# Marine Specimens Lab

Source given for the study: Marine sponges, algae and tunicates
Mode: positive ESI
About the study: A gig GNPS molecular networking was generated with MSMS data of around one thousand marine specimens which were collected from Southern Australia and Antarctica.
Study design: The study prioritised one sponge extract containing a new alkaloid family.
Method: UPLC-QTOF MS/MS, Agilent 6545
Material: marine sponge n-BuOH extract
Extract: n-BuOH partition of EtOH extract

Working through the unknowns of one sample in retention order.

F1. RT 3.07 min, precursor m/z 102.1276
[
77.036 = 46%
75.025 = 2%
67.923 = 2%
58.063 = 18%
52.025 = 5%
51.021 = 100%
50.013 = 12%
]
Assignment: The ion is C6H16N+. This scan alone may not settle the call. Much of the strong signal is not assigned to this ion.

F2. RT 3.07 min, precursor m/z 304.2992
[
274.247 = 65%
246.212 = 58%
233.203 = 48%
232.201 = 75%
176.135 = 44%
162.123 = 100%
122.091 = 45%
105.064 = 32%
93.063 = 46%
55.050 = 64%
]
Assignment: No confident match or formula.

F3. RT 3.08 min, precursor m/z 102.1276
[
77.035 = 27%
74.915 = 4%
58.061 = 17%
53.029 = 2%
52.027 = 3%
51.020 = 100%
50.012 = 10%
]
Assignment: Tentative composition C6H16N+. This scan alone may not settle the call. Much of the strong signal is not assigned to this ion.

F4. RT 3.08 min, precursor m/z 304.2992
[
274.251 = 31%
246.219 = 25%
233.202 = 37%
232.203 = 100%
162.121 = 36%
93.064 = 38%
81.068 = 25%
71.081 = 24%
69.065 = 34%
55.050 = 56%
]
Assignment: No annotation.

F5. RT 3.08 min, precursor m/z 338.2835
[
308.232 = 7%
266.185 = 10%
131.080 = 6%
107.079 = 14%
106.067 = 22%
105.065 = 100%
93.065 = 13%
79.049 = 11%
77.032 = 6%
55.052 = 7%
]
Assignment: Fragments with one fitting formula: 131.080 C5H11N2O2+, 105.065 C3H9N2O2+.

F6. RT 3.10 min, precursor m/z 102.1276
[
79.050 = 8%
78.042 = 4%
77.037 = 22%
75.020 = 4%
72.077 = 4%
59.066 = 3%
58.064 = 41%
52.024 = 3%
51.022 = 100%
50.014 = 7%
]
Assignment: Ion C6H16N+, likely [M+H]+ of C6H15N; structure open.

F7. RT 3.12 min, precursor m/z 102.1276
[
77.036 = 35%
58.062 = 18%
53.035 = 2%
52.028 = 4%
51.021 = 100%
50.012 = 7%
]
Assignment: The ion is C6H16N+. This scan alone may not settle the call. Much of the strong signal is not assigned to this ion.

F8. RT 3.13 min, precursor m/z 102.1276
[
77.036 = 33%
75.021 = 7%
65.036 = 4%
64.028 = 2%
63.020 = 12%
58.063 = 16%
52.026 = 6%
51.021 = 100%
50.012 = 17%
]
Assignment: The ion is C6H16N+. This scan alone may not settle the call. Much of the strong signal is not assigned to this ion.

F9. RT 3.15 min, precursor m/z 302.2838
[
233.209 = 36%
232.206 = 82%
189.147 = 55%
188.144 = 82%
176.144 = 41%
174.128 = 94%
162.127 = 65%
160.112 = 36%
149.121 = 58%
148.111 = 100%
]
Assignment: Tentative composition C21H36N+.
Assigned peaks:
232.206 C16H26N+ (C5H10 lost)
188.144 C13H18N+
176.144 C12H18N+
174.128 C12H16N+
162.127 C11H16N+
160.112 C11H14N+
148.111 C10H14N+

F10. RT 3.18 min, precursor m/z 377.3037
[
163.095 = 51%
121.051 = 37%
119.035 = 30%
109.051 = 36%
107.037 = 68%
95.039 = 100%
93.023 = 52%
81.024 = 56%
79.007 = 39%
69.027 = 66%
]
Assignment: The ion is C24H41O3+. This scan alone may not settle the call. Much of the strong signal is not assigned to this ion.

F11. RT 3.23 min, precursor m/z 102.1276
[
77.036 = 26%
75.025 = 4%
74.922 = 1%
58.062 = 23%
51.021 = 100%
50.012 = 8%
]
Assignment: The ion is C6H16N+. This scan alone may not settle the call. Much of the strong signal is not assigned to this ion.

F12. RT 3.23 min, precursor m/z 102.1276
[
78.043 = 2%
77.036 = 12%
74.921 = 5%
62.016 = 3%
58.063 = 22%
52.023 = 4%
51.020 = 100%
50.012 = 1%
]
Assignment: The ion is C6H16N+. This scan alone may not settle the call. Much of the strong signal is not assigned to this ion.

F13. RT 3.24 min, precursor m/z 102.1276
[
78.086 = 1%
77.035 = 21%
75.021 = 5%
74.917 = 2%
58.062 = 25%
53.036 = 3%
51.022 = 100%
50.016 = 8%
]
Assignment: The ion is C6H16N+. This scan alone may not settle the call.

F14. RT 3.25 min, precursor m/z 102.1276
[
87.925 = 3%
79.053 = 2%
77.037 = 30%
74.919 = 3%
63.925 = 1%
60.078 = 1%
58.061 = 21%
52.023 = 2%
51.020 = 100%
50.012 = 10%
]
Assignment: The ion is C6H16N+. This scan alone may not settle the call. Much of the strong signal is not assigned to this ion.

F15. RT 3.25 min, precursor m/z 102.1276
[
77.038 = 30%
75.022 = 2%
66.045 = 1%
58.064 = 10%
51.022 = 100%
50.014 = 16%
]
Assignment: Ion C6H16N+, likely [M+H]+ of C6H15N; structure open.

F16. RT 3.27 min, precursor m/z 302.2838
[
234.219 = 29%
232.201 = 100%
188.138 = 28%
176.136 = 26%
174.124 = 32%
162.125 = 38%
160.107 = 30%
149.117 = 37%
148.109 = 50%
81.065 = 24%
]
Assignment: Unassigned.

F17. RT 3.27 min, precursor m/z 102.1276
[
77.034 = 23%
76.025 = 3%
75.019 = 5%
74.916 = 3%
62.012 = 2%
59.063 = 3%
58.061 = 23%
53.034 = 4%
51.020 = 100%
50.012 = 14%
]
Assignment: The ion is C6H16N+. This scan alone may not settle the call. Much of the strong signal is not assigned to this ion.

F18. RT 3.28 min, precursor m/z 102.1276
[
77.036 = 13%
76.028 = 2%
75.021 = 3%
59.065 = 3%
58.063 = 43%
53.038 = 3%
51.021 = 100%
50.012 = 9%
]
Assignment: The ion is C6H16N+. This scan alone may not settle the call. Much of the strong signal is not assigned to this ion.

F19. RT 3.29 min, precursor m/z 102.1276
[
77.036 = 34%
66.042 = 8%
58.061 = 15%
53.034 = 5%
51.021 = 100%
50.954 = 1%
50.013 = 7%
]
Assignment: The ion is C6H16N+. This scan alone may not settle the call. Much of the strong signal is not assigned to this ion.

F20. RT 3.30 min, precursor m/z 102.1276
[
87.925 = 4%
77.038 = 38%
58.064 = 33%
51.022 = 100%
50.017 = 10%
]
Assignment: Ion C6H16N+, likely [M+H]+ of C6H15N; structure open.

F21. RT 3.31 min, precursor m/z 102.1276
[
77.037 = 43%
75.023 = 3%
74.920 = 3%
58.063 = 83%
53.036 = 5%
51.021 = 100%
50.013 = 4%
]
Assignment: The ion is C6H16N+. This scan alone may not settle the call. Much of the strong signal is not assigned to this ion.

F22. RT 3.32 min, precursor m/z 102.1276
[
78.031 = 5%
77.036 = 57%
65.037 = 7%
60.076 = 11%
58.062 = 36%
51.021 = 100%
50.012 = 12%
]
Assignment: The ion is C6H16N+. This scan alone may not settle the call. Much of the strong signal is not assigned to this ion.

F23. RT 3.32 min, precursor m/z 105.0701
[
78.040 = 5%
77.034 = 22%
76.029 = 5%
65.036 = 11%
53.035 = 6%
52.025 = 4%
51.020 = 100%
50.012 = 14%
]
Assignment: Tentative composition C8H9+. Much of the strong signal is not assigned to this ion.

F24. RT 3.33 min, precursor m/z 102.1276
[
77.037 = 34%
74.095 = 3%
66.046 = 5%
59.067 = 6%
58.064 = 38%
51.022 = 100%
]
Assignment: Ion C6H16N+, likely [M+H]+ of C6H15N; structure open.

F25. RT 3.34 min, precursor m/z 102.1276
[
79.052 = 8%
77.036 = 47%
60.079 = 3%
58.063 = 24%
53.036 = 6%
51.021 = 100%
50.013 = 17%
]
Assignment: The ion is C6H16N+. This scan alone may not settle the call. Much of the strong signal is not assigned to this ion.

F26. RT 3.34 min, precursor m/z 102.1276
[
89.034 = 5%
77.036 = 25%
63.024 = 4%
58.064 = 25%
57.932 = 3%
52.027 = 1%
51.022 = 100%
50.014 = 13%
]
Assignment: Ion C6H16N+, likely [M+H]+ of C6H15N; structure open.

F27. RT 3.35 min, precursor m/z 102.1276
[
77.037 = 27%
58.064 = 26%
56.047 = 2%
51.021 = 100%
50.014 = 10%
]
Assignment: The ion is C6H16N+. This scan alone may not settle the call. Much of the strong signal is not assigned to this ion.

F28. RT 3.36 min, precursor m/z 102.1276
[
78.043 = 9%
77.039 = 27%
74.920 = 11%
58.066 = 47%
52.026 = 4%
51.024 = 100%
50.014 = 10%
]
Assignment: Ion C6H16N+, likely [M+H]+ of C6H15N; structure open.

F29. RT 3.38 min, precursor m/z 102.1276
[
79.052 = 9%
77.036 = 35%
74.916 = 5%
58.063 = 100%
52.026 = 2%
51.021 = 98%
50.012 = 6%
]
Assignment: The ion is C6H16N+. This scan alone may not settle the call. Much of the strong signal is not assigned to this ion.

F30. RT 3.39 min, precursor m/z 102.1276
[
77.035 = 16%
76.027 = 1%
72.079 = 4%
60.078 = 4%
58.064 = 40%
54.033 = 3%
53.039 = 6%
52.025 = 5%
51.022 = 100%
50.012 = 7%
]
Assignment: Ion C6H16N+, likely [M+H]+ of C6H15N; structure open.

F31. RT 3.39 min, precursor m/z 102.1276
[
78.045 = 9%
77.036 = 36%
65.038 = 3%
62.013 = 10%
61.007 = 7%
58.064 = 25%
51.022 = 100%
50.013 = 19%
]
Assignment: The ion is C6H16N+. This scan alone may not settle the call.

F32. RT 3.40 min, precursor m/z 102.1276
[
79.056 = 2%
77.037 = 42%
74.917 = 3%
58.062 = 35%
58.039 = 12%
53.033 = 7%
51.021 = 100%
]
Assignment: The ion is C6H16N+. This scan alone may not settle the call. Much of the strong signal is not assigned to this ion.

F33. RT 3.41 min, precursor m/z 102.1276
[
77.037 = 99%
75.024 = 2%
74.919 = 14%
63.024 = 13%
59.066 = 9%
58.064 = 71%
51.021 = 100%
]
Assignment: The ion is C6H16N+. This scan alone may not settle the call. Much of the strong signal is not assigned to this ion.

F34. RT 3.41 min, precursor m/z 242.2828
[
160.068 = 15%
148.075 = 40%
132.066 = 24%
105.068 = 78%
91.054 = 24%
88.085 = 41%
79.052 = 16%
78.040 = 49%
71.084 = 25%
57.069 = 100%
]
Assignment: The ion is C16H36N+. Much of the strong signal is not assigned to this ion.
